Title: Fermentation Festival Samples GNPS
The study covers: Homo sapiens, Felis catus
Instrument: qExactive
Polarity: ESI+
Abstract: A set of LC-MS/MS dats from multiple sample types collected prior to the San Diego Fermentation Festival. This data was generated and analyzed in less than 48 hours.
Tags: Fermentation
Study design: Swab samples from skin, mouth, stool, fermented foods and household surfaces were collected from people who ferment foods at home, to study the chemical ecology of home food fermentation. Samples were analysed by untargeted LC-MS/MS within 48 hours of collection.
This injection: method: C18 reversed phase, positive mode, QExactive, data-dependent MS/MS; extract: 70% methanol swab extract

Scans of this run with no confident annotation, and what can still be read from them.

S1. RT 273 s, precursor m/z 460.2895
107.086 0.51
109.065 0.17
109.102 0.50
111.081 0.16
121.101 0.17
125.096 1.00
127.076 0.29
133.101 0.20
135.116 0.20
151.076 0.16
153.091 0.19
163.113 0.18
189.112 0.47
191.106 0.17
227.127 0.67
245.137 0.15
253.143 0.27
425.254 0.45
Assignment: By mass alone: 151.076 C9H11O2+, 135.116 C10H15+, 133.101 C10H13+, 127.076 C7H11O2+, 125.096 C8H13O+, 111.081 C7H11O+, 109.102 C8H13+, 109.065 C7H9O+, 107.086 C8H11+.

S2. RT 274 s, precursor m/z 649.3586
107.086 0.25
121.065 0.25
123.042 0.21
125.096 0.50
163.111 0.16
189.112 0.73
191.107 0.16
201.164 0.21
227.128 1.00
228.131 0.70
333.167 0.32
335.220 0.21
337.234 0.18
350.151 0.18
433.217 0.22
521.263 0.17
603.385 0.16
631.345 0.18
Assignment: By mass alone: 125.096 C8H13O+, 121.065 C8H9O+, 107.086 C8H11+.

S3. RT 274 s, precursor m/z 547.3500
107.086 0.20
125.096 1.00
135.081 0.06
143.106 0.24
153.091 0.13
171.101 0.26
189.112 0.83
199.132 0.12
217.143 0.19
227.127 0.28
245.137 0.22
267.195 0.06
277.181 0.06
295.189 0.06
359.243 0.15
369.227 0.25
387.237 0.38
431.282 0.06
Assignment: By mass alone: 171.101 C9H15O3+, 143.106 C8H15O2+, 135.081 C9H11O+, 125.096 C8H13O+, 107.086 C8H11+.

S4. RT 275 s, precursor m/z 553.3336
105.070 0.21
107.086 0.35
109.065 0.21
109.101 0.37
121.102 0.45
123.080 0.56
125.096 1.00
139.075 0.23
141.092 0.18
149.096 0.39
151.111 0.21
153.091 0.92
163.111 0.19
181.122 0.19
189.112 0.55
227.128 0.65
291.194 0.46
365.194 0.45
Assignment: By mass alone: 149.096 C10H13O+, 141.092 C8H13O2+, 125.096 C8H13O+, 123.080 C8H11O+, 109.101 C8H13+, 109.065 C7H9O+, 107.086 C8H11+, 105.070 C8H9+.

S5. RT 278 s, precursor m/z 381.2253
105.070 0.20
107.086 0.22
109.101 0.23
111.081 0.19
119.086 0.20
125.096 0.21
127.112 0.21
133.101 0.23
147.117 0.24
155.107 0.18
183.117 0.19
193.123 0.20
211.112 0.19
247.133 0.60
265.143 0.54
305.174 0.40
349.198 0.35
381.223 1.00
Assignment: By mass alone: 155.107 C9H15O2+, 147.117 C11H15+, 133.101 C10H13+, 127.112 C8H15O+, 125.096 C8H13O+, 119.086 C9H11+, 111.081 C7H11O+, 109.101 C8H13+, 107.086 C8H11+, 105.070 C8H9+.

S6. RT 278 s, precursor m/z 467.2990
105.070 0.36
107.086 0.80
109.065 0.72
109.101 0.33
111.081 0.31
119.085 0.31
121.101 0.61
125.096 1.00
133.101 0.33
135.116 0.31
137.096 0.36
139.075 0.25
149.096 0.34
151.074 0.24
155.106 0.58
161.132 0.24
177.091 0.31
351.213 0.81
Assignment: By mass alone: 161.132 C12H17+, 149.096 C10H13O+, 137.096 C9H13O+, 135.116 C10H15+, 133.101 C10H13+, 125.096 C8H13O+, 119.085 C9H11+, 111.081 C7H11O+, 109.101 C8H13+, 109.065 C7H9O+, 107.086 C8H11+, 105.070 C8H9+.

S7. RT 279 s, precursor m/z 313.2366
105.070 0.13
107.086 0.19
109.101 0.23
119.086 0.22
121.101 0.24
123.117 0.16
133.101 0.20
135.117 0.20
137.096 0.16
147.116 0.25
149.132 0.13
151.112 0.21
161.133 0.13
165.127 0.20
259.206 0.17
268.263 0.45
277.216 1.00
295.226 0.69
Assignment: By mass alone: 165.127 C11H17O+, 151.112 C10H15O+, 149.132 C11H17+, 137.096 C9H13O+, 135.117 C10H15+, 123.117 C9H15+, 109.101 C8H13+, 107.086 C8H11+, 105.070 C8H9+.

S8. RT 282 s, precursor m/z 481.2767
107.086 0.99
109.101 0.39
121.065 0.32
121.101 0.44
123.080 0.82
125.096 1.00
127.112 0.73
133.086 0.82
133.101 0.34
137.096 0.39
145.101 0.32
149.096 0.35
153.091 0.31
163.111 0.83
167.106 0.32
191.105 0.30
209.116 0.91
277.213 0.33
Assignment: By mass alone: 149.096 C10H13O+, 145.101 C11H13+, 137.096 C9H13O+, 133.101 C10H13+, 133.086 C6H13O3+, 127.112 C8H15O+, 125.096 C8H13O+, 123.080 C8H11O+, 121.065 C8H9O+, 109.101 C8H13+, 107.086 C8H11+. Possible markers: 133.086 (polyethylene glycol unit).
